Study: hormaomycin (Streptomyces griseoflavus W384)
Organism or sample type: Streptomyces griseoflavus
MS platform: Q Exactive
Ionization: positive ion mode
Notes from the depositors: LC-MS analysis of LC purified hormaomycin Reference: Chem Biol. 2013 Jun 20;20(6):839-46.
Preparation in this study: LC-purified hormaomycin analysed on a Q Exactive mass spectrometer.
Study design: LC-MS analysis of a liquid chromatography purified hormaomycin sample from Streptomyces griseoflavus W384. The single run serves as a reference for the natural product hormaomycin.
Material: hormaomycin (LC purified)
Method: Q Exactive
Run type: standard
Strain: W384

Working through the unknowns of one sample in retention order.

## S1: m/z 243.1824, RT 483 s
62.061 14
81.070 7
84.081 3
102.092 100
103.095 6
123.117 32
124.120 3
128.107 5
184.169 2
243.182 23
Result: By mass alone: 123.117 C9H15+, 102.092 C5H12NO+, 81.070 C6H9+, 62.061 C2H8NO+. No formula scored well. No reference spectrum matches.

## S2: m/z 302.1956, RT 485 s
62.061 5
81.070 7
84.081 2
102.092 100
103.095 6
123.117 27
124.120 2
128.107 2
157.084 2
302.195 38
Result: By mass alone: 123.117 C9H15+, 102.092 C5H12NO+, 81.070 C6H9+. No formula scored well. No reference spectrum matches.

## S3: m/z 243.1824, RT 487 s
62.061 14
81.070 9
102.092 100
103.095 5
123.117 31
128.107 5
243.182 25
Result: By mass alone: 123.117 C9H15+, 102.092 C5H12NO+, 81.070 C6H9+, 62.061 C2H8NO+. No formula scored well. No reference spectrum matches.

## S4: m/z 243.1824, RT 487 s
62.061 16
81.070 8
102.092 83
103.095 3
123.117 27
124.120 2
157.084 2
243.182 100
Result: By mass alone: 123.117 C9H15+, 102.092 C5H12NO+, 81.070 C6H9+, 62.061 C2H8NO+. No formula scored well. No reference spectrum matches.

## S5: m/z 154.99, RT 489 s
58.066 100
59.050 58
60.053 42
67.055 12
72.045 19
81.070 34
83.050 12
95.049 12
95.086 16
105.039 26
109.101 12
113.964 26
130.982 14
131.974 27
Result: No formula scored well. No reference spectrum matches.

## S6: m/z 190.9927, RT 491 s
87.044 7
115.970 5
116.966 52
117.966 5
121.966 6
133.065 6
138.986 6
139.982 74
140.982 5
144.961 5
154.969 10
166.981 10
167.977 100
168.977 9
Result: Likely inorganic or metal-containing ion. Estimated probability 0.80.

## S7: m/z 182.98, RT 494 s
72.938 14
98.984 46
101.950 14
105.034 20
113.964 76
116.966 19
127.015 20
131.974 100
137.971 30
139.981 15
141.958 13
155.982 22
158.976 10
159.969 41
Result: Likely inorganic or metal-containing ion. Estimated probability 0.80.

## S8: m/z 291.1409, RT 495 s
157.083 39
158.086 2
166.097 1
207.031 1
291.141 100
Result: No formula scored well. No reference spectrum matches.

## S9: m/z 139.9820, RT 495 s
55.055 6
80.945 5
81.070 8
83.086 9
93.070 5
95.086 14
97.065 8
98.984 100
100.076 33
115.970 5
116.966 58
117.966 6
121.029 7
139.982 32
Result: No formula scored well. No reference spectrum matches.

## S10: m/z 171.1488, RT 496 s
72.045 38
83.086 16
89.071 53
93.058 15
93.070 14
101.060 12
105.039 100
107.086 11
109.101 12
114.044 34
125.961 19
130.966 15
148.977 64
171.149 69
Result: By mass alone: 109.101 C8H13+, 89.071 C3H9N2O+, 83.086 C6H11+, 72.045 C3H6NO+. No formula scored well. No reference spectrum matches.

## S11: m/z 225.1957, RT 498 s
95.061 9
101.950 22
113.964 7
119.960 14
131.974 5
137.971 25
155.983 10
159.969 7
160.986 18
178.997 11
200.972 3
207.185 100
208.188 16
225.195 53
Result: By mass alone: 95.061 C5H7N2+. No formula scored well. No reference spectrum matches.

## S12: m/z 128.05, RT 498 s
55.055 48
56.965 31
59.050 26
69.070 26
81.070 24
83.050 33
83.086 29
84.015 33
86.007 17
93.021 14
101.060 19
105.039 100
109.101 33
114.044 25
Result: No formula scored well. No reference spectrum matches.

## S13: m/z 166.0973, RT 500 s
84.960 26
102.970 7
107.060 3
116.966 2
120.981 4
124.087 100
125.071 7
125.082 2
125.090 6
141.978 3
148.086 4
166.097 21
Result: By mass alone: 124.087 C6H10N3+. No formula scored well. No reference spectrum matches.

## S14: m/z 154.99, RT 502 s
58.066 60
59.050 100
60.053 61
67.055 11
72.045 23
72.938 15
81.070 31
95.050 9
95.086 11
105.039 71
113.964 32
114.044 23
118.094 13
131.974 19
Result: Reads as iron adduct ion (FeC4H7N2O+). Estimated probability 0.86.

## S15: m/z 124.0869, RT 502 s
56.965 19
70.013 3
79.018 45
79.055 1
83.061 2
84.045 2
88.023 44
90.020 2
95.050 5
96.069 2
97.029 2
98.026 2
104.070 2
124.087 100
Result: By mass alone: 95.050 C6H7O+, 83.061 C4H7N2+. No formula scored well. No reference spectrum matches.

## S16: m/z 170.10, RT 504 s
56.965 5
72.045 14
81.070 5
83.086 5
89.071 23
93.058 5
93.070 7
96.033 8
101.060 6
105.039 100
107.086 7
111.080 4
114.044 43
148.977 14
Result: By mass alone: 107.086 C8H11+, 93.070 C7H9+, 89.071 C3H9N2O+. No formula scored well. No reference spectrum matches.

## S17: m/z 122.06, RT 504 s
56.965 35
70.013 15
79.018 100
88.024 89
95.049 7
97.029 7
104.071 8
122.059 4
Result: By mass alone: 95.049 C6H7O+, 79.018 C5H3O+. No formula scored well. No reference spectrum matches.

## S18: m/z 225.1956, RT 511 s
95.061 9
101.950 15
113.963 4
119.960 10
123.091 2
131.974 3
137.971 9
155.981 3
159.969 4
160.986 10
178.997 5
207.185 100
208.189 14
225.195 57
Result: By mass alone: 95.061 C5H7N2+. No formula scored well. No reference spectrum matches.

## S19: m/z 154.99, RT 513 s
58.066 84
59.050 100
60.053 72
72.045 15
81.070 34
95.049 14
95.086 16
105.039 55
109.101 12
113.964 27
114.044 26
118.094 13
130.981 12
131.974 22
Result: Reads as iron adduct ion (FeC4H7N2O+). A better scan would help confirm this. Estimated probability 0.85.

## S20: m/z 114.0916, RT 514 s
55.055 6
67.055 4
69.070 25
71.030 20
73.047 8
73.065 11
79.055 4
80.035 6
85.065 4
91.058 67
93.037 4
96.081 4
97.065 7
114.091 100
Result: By mass alone: 97.065 C6H9O+, 96.081 C6H10N+, 85.065 C5H9O+, 73.065 C4H9O+, 69.070 C5H9+, 67.055 C5H7+, 55.055 C4H7+. No formula scored well. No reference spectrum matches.

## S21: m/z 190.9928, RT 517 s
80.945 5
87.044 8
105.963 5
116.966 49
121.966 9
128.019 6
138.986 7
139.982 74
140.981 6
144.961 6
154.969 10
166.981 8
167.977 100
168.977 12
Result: Likely inorganic or metal-containing ion. Estimated probability 0.80.

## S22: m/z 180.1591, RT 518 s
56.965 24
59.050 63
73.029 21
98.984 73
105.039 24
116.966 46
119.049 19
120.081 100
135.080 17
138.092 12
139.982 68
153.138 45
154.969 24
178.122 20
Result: No formula scored well. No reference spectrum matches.

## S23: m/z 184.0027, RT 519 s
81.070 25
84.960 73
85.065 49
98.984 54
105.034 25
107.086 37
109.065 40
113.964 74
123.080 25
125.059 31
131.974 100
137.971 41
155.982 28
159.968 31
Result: No formula scored well. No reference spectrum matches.

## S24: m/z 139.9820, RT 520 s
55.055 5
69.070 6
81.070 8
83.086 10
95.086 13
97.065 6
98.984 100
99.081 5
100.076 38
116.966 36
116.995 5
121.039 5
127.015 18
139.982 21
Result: No formula scored well. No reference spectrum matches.

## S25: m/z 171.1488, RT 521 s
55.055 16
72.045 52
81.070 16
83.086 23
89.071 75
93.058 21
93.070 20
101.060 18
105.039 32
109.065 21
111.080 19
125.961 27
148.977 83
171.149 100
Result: By mass alone: 111.080 C7H11O+, 89.071 C3H9N2O+, 83.086 C6H11+, 81.070 C6H9+, 72.045 C3H6NO+, 55.055 C4H7+. No formula scored well. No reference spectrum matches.

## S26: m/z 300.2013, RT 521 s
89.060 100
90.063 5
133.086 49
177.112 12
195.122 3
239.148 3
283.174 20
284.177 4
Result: By mass alone: 89.060 C4H9O2+. Commonly read as 89.060 (polyethylene glycol unit), though other structures fit. No formula scored well. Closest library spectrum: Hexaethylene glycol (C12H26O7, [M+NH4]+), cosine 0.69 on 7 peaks; too weak to name it.

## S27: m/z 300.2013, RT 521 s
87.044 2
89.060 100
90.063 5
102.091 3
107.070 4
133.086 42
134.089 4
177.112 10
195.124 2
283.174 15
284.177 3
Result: By mass alone: 89.060 C4H9O2+. Commonly read as 89.060 (polyethylene glycol unit), though other structures fit. No formula scored well. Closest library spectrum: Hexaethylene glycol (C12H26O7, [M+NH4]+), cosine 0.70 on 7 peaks; too weak to name it.

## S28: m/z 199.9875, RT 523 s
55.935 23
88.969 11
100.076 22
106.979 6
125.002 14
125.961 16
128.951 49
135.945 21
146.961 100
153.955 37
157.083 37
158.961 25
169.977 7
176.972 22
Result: Likely inorganic or metal-containing ion. Estimated probability 0.80.

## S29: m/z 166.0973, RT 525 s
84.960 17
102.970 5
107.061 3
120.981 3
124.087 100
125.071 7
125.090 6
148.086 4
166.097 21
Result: By mass alone: 125.071 C6H9N2O+, 124.087 C6H10N3+. No formula scored well. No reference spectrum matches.
